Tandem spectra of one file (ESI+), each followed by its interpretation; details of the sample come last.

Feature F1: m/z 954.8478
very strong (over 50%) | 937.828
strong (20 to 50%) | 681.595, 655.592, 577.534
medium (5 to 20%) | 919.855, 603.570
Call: Tentative composition C61H112NO6+. This scan alone may not settle the call. It comes off at 28.4 min.

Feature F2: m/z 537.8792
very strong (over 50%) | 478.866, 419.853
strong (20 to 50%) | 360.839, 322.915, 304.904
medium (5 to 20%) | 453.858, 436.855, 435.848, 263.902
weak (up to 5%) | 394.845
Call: Likely inorganic or metal-containing ion. Estimated probability 0.80. It comes off at 28.4 min.

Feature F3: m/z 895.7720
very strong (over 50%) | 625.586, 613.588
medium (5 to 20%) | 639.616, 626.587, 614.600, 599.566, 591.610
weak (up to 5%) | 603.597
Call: Likely formula C56H104O6 ([M+Na]+, ion C56H104NaO6+). Class: Glycerolipids. This scan alone may not settle the call. Estimated probability 0.92. It comes off at 28.5 min.
Peak assignments: 613.588: C40H78NaO2+ | 591.610: C40H79O2+

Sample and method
Sample origin: Homo sapiens
Acquired on: LTQ Velos ETD
Sample: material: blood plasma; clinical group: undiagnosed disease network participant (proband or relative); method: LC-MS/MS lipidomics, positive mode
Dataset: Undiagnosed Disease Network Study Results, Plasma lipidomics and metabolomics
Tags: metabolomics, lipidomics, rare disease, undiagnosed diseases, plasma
